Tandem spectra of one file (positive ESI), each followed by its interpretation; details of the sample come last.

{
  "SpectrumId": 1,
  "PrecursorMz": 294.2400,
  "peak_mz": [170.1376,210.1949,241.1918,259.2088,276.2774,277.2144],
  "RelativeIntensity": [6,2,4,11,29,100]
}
Losses from the precursor: NH3 to 277.2144. Tentative formulas, best first: C13H32N3O4+ (score 0.13, explains 35%). tR 3.4 min.

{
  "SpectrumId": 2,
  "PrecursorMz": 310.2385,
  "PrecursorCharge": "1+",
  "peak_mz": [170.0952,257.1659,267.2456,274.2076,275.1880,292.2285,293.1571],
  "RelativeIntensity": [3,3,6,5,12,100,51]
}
The ion is C18H32NO3+. This scan alone may not settle the call. tR 3.4 min.
Fragment ions: 292.2285 = C18H30NO2+ loss of H2O
Candidates for C18H28O3 [M+NH4]+, with the chance of each: FA 18:4+1O, CCC=CCC1C(=O)C=CC1CCCCCCCC(=O)O (10%); something else (90%)

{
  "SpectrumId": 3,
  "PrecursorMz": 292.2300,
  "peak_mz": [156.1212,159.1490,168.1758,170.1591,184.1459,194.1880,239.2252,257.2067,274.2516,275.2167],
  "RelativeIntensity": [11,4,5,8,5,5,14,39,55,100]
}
The ion is C18H30NO2+. This scan alone may not settle the call. Much of the strong signal is not assigned to this ion. tR 3.4 min.

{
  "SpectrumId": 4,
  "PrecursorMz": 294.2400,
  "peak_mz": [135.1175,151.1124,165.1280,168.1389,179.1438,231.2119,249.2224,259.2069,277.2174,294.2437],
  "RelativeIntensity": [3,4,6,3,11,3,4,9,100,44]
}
Ion formula probably C18H32NO2+. tR 3.5 min.
Fragment ions: 294.2437 = C18H32NO2+ precursor; 277.2174 = C18H29O2+ loss of NH3; 259.2069 = C18H27O+ loss of H2O + NH3; 179.1438 = C12H19O+; 165.1280 = C11H17O+

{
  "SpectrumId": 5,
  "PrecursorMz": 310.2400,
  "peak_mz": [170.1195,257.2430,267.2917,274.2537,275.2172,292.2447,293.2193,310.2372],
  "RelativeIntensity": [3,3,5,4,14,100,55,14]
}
The ion is C18H32NO3+. This scan alone may not settle the call. Much of the strong signal is not assigned to this ion. tR 3.5 min.

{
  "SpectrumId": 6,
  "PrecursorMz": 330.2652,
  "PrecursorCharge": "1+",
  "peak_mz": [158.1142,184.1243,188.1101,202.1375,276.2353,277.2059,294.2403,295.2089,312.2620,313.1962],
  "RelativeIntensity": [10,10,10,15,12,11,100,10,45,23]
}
The ion is C18H36NO4+. This scan alone may not settle the call. tR 3.6 min.

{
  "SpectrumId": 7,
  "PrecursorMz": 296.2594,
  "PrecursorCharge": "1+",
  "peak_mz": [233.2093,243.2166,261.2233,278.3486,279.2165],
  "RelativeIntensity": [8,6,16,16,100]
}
The ion is C18H34NO2+. This scan alone may not settle the call. tR 3.7 min.

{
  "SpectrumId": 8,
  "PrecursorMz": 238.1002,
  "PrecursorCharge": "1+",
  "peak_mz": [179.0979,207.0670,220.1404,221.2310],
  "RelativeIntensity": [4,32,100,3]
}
The ion is C13H17ClNO+. This scan alone may not settle the call. Much of the strong signal is not assigned to this ion. tR 3.7 min.

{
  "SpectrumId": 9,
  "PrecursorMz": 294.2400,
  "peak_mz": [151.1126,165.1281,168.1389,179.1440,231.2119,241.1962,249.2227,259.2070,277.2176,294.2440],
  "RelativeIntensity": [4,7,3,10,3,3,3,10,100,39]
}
Ion formula probably C18H32NO2+. tR 3.7 min.
Fragment ions: 294.2440 = C18H32NO2+ precursor; 277.2176 = C18H29O2+ loss of NH3; 259.2070 = C18H27O+ loss of H2O + NH3; 179.1440 = C12H19O+; 165.1281 = C11H17O+

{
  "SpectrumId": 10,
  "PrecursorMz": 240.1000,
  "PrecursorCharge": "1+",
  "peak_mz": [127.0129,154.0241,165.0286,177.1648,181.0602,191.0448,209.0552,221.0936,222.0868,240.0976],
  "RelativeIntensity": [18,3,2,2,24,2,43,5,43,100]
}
Tentative formulas, best first: C10H14N3O4+ (score 0.58, explains 81%). Top candidate: [M+H]+ of C10H13N3O4. Assuming C10H14N3O4+: peaks explained: 222.0868 C10H12N3O3+, 209.0552 C9H9N2O4+, 191.0448 C9H7N2O3+, 181.0602 C8H9N2O3+, 165.0286 C7H5N2O3+, 154.0241 C5H4N3O3+, 127.0129 C4H3N2O3+. tR 3.7 min.

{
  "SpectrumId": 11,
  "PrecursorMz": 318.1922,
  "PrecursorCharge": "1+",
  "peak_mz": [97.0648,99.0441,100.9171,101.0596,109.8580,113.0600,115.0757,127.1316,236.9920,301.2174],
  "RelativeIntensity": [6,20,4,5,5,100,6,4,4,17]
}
C15H28NO6+; most likely C15H24O6 as [M+NH4]+. No structure assigned. This scan alone may not settle the call. tR 3.7 min.
Fragment ions: 115.0757 = C6H11O2+; 113.0600 = C6H9O2+; 101.0596 = C5H9O2+; 99.0441 = C5H7O2+; 97.0648 = C6H9O+

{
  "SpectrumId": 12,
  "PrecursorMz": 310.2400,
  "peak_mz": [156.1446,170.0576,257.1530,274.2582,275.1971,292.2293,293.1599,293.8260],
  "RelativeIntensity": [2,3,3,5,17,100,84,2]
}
The ion is C18H32NO3+. This scan alone may not settle the call. tR 3.7 min.

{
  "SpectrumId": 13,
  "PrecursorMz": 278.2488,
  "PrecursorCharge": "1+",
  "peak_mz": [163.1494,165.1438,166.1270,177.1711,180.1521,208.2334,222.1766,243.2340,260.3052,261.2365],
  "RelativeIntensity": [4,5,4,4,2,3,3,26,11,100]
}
Ion formula probably C18H32NO+. Another ion of the same compound would help confirm this. Much of the strong signal is not assigned to this ion. tR 3.7 min.

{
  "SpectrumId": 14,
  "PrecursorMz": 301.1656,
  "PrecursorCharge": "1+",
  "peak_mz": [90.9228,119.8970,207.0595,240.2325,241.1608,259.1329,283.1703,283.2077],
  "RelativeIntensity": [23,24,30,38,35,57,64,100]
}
Ion formula probably C15H25O6+. Another ion of the same compound would help confirm this. tR 3.7 min.

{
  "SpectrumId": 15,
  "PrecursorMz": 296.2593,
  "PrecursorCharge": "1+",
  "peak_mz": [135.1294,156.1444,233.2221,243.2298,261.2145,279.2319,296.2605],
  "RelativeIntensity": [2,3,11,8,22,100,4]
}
The ion is C18H34NO2+. This scan alone may not settle the call. tR 3.8 min.
Fragment ions: 296.2605 = C18H34NO2+ precursor; 279.2319 = C18H31O2+ loss of NH3

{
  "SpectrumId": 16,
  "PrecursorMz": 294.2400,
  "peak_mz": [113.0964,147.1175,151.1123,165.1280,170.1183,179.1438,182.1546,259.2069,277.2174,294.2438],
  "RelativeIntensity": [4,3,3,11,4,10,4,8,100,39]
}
Ion formula probably C18H32NO2+. tR 3.8 min.
Fragment ions: 294.2438 = C18H32NO2+ precursor; 277.2174 = C18H29O2+ loss of NH3; 259.2069 = C18H27O+ loss of H2O + NH3; 179.1438 = C12H19O+; 170.1183 = C9H16NO2+; 165.1280 = C11H17O+

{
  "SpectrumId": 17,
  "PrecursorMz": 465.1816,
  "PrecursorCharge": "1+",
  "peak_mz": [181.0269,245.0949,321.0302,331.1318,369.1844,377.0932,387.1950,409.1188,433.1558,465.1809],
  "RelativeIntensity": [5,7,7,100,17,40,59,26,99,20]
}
Losses from the precursor: CH4O to 433.1558, C4H8 to 409.1188. Tentative formulas, best first: C27H30O5P+ (score 0.09, explains 100%). tR 3.8 min.

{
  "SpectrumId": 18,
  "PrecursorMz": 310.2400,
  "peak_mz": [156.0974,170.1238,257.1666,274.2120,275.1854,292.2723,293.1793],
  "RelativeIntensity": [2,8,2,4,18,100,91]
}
The ion is C18H32NO3+. This scan alone may not settle the call. Much of the strong signal is not assigned to this ion. tR 3.9 min.

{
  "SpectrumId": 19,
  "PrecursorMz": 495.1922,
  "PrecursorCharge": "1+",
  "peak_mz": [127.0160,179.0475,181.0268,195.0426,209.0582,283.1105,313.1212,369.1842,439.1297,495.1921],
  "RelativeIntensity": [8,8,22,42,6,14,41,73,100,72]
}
Losses from the precursor: C4H8 to 439.1297. Tentative formulas, best first: C21H37O9P2+ (score 0.23, explains 100%). tR 3.9 min.

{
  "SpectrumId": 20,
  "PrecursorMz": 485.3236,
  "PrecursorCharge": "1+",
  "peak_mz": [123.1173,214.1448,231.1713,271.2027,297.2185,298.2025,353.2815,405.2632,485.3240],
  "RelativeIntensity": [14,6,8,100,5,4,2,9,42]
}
Small ions: 123.1173 C9H15+. Tentative formulas, best first: C25H45N2O7+ (score 0.19, explains 100%). tR 3.9 min.

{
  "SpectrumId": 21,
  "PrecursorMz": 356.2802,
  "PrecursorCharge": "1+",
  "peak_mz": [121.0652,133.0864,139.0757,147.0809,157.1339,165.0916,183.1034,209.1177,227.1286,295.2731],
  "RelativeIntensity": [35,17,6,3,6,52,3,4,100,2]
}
Tentatively CC(C)(C)CC(C)(C)c1ccc(OCCOCCOCCO)cc1 or a related isomer (C20H34O4, [M+NH4]+). Class: Benzene and substituted derivatives. tR 3.9 min.
Fragment ions: 227.1286 = C12H19O4+; 165.0916 = C10H13O2+; 139.0757 = C8H11O2+; 121.0652 = C8H9O+
Candidates for C20H34O4 [M+NH4]+, with the chance of each: CC(C)(C)CC(C)(C)c1ccc(OCCOCCOCCO)cc1 (38%); CCCCCC(C)(C)c1ccc(OCCOCCOCCO)cc1 (6%); something else (56%)

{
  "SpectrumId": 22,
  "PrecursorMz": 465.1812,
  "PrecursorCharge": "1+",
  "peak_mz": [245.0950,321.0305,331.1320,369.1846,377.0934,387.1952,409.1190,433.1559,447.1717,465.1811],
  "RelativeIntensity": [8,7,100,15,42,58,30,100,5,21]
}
Losses from the precursor: CH4O to 433.1559, C4H8 to 409.1190. tR 4.0 min.

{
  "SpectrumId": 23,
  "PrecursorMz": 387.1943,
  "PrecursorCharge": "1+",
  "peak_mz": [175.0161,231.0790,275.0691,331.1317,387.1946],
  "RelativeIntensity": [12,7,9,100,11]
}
Losses from the precursor: C4H8 to 331.1317. Tentative formulas, best first: C19H32O6P+ (score 0.24, explains 100%); C18H31N2O5S+ (score 0.13, explains 100%). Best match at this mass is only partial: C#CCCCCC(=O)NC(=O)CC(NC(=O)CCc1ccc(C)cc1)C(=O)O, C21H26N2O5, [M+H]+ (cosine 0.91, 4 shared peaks). tR 4.0 min.

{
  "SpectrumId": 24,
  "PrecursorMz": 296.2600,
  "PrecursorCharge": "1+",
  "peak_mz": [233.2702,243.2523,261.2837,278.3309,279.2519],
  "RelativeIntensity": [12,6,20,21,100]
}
The ion is C18H34NO2+. This scan alone may not settle the call. Much of the strong signal is not assigned to this ion. tR 4.0 min.

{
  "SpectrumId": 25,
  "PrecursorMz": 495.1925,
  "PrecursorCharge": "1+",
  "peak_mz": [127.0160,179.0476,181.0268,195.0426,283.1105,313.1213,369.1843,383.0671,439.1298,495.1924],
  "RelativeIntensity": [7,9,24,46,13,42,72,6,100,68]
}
Losses from the precursor: C4H8 to 439.1298. Tentative formulas, best first: C21H37O9P2+ (score 0.22, explains 100%). tR 4.1 min.

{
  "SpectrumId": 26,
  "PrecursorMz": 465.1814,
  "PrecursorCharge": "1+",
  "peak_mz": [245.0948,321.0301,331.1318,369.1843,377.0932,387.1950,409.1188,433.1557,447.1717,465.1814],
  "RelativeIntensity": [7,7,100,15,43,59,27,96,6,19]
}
Losses from the precursor: CH4O to 433.1557, C4H8 to 409.1188. tR 4.2 min.

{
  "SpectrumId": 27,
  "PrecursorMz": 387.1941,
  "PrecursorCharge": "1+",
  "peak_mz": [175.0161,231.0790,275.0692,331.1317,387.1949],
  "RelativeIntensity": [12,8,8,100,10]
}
Losses from the precursor: C4H8 to 331.1317. Tentative formulas, best first: C19H32O6P+ (score 0.30, explains 100%). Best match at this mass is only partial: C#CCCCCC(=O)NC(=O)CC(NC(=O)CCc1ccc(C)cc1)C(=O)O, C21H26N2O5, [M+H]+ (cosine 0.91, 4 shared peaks). tR 4.2 min.

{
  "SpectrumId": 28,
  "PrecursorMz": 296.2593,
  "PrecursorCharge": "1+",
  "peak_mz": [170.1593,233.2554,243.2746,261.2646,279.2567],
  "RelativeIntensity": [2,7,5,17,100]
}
The ion is C18H34NO2+. This scan alone may not settle the call. tR 4.2 min.

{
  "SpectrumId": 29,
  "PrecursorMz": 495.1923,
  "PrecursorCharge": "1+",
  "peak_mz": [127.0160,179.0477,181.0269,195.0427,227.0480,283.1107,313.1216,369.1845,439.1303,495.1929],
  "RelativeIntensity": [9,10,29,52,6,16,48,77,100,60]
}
Losses from the precursor: C4H8 to 439.1303. Tentative formulas, best first: C21H37O9P2+ (score 0.25, explains 100%). tR 4.2 min.

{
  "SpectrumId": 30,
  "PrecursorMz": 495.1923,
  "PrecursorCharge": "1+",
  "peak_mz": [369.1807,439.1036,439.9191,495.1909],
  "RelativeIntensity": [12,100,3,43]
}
Ion formula probably C25H28ClN6O3+. Much of the strong signal is not assigned to this ion. tR 4.2 min.

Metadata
MS platform: LTQ Velos ETD
This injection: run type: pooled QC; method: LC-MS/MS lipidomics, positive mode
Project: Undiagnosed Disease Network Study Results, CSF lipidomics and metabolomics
